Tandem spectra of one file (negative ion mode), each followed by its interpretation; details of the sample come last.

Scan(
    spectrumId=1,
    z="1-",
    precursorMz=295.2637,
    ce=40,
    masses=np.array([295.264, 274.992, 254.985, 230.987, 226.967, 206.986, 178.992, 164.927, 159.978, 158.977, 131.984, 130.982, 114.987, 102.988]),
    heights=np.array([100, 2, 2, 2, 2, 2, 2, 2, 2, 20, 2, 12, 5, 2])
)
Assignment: Composition C19H35O2-; not identified further. May be an in-source fragment. Retention time: 7.4 min.

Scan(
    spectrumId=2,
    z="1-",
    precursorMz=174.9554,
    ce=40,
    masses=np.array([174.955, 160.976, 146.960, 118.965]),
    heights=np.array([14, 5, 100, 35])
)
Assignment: Probably not a sample metabolite as such: calcium adduct ion, CaC3H3O6-. Retention time: 7.4 min.

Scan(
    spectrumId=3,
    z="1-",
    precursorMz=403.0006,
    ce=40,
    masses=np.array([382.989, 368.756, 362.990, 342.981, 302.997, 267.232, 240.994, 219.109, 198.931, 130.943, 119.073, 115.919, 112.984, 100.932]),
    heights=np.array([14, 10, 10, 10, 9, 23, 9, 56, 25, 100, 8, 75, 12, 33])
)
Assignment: Reads as inorganic or metal-containing ion. The spectrum may be mixed. Retention time: 7.4 min.

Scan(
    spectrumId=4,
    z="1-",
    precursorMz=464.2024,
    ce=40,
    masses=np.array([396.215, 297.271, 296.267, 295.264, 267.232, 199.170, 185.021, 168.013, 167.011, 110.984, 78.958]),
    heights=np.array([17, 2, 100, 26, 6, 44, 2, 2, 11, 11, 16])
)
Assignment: Tentative composition C18H36NNaO9P-. This ion alone may not settle the call. The spectrum may be mixed. Retention time: 7.5 min.

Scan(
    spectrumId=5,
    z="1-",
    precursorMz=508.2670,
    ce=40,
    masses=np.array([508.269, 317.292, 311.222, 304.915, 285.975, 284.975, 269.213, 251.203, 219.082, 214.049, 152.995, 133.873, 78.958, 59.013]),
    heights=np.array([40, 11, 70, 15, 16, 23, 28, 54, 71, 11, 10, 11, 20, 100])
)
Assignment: C23H43NO9P-; most likely C23H44NO9P as [M-H]-. No structure assigned. The spectrum may be mixed. Retention time: 7.5 min.
Peaks: 508.269 C23H43NO9P- precursor; 311.222 C18H31O4- (loss of C5H12NO5P); 269.213 C19H27N-•; 214.049 C12H8NO3-; 152.995 C3H6O5P-; 78.958 O3P-; 59.013 C2H3O2-

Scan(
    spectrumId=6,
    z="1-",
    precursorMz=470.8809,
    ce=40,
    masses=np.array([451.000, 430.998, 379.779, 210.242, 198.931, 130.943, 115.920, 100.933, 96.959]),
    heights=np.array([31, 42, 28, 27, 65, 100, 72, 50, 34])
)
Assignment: Reads as inorganic or metal-containing ion. The spectrum may be mixed. Retention time: 7.5 min.

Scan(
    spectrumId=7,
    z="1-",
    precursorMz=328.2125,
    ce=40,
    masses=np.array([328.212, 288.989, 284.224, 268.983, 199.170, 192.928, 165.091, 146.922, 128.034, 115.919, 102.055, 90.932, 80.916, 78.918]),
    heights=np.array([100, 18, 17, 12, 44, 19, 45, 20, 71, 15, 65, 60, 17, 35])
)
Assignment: Likely glutamate dodecanoic acid, CCCCCCCCCCCC(=O)NC(CCC(=O)O)C(=O)O or a close isomer (C17H31NO5, [M-H]-). The spectrum may be mixed. Retention time: 7.5 min.

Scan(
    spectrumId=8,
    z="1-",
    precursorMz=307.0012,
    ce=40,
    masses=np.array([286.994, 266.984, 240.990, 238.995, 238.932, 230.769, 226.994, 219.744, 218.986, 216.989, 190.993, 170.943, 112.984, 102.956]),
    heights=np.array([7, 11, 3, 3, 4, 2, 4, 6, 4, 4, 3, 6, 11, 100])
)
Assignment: Reads as inorganic or metal-containing ion. The spectrum may be mixed. Retention time: 7.5 min.

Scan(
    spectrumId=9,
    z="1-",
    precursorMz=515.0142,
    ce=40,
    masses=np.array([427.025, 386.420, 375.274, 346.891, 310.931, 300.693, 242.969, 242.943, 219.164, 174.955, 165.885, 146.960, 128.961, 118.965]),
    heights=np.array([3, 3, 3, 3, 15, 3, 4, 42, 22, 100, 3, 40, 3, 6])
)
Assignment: Reads as inorganic or metal-containing ion. The spectrum may be mixed. Retention time: 7.5 min.

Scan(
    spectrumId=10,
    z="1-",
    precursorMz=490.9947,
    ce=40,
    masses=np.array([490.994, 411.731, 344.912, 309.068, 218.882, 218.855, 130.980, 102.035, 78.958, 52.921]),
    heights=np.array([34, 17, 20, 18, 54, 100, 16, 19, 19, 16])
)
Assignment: Reads as inorganic or metal-containing ion. The spectrum may be mixed. Retention time: 7.6 min.

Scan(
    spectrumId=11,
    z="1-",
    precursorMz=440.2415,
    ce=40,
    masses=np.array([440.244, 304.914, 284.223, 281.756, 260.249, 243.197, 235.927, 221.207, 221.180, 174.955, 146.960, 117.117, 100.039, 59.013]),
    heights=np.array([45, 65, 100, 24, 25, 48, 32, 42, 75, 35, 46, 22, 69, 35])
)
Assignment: No confident match or formula. The spectrum may be mixed. Retention time: 7.6 min.

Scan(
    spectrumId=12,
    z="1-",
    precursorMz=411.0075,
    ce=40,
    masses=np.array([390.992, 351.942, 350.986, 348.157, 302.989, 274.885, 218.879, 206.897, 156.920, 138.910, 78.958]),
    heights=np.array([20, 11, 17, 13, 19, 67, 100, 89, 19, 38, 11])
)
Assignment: Reads as inorganic or metal-containing ion. The spectrum may be mixed. Retention time: 7.6 min.

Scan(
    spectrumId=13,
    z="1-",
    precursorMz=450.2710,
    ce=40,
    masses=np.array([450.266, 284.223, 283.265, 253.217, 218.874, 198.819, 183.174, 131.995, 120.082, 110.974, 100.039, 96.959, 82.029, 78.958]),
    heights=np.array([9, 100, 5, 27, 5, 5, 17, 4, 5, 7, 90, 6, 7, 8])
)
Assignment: Not annotated. Retention time: 7.6 min.

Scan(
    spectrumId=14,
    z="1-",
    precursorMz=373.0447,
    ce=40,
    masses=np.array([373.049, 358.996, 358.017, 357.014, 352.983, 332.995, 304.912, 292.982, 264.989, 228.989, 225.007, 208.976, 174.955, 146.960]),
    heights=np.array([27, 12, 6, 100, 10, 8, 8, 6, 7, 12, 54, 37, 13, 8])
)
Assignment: Candidate ion formulas, none certain: C12H13N4O8S- 0.12. The spectrum may be mixed. Retention time: 7.6 min.

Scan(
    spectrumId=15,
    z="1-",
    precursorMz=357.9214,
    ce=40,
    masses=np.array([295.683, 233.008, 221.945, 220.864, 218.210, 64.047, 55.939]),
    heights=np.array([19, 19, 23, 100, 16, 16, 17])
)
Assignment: Reads as inorganic or metal-containing ion. Retention time: 7.6 min.

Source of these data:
Organism or sample type: Edwardsiella tarda
Acquired on: Agilent 6470A
Run details: strain: ATCC 15947; treatment: exogenous L-arginine; material: Bacterial cells; time: 5 h; medium: M9 minimal medium; sample source: Wild-type
Dataset: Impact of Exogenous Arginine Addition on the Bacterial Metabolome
